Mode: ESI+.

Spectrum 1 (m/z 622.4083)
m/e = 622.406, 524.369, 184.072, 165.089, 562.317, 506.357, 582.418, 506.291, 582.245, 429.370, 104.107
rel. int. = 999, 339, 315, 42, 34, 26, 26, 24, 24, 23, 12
assignment = C31H61NO9P+ (precursor), C26H55NO7P+ (loss of C5H6O2), C5H15NO4P+, C10H13O2+, -, C26H53NO6P+ (loss of C5H8O3), -, C24H45NO8P+ (loss of C7H16O), -, C29H49O2+ (loss of C2H12NO7P), -
Call: Likely the lipid PC 23:1;O (C31H60NO9P, [M+H]+). Observed at 153 s.

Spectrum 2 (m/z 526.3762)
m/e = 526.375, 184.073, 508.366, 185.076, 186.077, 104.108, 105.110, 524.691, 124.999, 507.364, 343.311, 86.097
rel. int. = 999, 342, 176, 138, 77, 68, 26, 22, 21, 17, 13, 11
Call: Neutral losses: H2O to 508.366. By mass alone: 104.108 C5H14NO+. Observed at 144 s.

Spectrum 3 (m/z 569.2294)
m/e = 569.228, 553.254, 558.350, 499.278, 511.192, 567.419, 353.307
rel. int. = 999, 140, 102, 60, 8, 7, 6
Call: Tentative composition C33H38KO6+. Another ion of the same compound would help confirm this. Observed at 133 s.

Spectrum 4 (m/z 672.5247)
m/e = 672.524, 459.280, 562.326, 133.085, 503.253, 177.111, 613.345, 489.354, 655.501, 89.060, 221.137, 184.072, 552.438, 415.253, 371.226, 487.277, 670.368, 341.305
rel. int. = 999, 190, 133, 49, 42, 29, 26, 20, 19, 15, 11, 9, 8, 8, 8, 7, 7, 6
assignment = C34H74NO11+ (precursor), C20H43O11+, -, C6H13O3+, -, C8H17O4+, -, -, C34H71O11+ (loss of NH3), C4H9O2+, C10H21O5+, -, -, C18H39O10+, C16H35O9+, -, -, -
Call: Likely formula C34H70O11 ([M+NH4]+, ion C34H74NO11+). Observed at 135 s.
Candidates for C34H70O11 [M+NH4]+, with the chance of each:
- 0.35 CCCCCCCCCCCCCCOCCOCCOCCOCCOCCOCCOCCOCCOCCOCCO
- 0.05 CCCCCCCCCCCCC(C)OCCOCCOCCOCCOCCOCCOCCOCCOCCOCCO (in silico)
- 0.60 something else

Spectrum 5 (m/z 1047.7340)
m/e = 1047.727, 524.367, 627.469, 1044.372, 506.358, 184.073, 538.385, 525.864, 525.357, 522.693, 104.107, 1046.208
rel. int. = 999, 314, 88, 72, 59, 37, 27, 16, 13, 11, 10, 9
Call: Composition C52H109N2O14P2+; not identified further. Observed at 145 s.

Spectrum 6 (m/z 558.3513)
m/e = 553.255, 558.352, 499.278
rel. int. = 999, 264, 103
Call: Composition C27H54NNaO7P+; not identified further. Another ion of the same compound would help confirm this. Some main peaks are unassigned, so the spectrum may be mixed. Observed at 132 s.

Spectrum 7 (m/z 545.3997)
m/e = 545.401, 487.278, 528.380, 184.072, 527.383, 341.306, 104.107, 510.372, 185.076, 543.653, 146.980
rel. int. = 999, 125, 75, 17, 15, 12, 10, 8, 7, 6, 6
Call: Tentative composition C28H58NaO8+. Another ion of the same compound would help confirm this. Observed at 149 s.

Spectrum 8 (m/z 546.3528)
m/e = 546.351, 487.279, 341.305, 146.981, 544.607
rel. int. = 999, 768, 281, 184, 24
assignment = C26H54NNaO7P+ (precursor), C23H45NaO7P+ (loss of C3H9N), C21H41O3+, C2H5NaO4P+, -
Call: Likely the lipid LPC 18:0 (C26H54NO7P, [M+Na]+). Observed at 134 s.

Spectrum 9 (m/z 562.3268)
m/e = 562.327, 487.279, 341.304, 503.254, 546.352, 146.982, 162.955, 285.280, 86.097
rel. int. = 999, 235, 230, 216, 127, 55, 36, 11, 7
assignment = C26H54KNO7P+ (precursor), -, C21H41O3+, C23H45KO7P+ (loss of C3H9N), -, -, C2H5KO4P+, C18H37O2+, -
Call: Tentatively the lipid LPC 18:0 or its isomer PC O-18:0 (C26H54NO7P, [M+K]+). Another ion of the same compound would help confirm this. Observed at 135 s.

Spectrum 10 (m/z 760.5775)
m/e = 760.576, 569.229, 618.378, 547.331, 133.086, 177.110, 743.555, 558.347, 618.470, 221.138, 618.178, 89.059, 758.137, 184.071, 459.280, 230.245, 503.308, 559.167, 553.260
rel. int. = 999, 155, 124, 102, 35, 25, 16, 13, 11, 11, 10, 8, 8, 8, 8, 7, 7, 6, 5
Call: Tentative composition C38H82NO13+. Observed at 133 s.

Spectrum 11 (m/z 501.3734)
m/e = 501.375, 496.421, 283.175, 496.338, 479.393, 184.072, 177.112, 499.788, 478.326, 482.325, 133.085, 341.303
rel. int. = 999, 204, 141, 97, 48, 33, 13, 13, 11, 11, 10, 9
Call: Tentative composition C26H54NaO7+. Observed at 151 s.

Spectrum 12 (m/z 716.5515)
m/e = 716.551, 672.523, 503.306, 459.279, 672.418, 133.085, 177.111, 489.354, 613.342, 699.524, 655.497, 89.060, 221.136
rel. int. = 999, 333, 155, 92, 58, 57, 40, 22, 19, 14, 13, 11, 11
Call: Tentative composition C36H78NO12+. Observed at 135 s.

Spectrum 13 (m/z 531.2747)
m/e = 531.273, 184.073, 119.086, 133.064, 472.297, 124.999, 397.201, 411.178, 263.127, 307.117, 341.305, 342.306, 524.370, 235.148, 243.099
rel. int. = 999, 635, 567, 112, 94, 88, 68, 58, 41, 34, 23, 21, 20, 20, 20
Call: By mass alone: 119.086 C9H11+. Ranked ion formulas (unconfirmed): C26H44O9P+, score 0.12. Observed at 132 s.

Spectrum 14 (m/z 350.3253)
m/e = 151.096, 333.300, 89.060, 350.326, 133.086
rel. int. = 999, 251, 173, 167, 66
assignment = C6H15O4+ (loss of C13H29N), C19H41O4+ (loss of NH3), -, C19H44NO4+ (precursor), -
Call: Tentatively 2-[2-(2-tridecoxyethoxy)ethoxy]ethanol, CCCCCCCCCCCCCOCCOCCOCCO or a related isomer (C19H40O4, [M+NH4]+). Class: Organooxygen compounds. Observed at 137 s.
Candidates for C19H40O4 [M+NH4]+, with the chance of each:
- 0.51 2-[2-(2-tridecoxyethoxy)ethoxy]ethanol, CCCCCCCCCCCCCOCCOCCOCCO
- 0.49 something else

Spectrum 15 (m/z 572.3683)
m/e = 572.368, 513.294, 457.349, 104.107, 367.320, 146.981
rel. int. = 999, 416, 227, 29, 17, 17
assignment = C28H56NNaO7P+ (precursor), C25H47NaO7P+ (loss of C3H9N), -, C5H14NO+, -, C2H5NaO4P+
Call: Likely formula C28H56NO7P ([M+Na]+, ion C28H56NNaO7P+). Class: Glycerophospholipids. Observed at 155 s.

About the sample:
Sample origin: Mus musculus
Sample: material: plasma; treatment: maternal control diet plus BPA; time: 10 months
Title: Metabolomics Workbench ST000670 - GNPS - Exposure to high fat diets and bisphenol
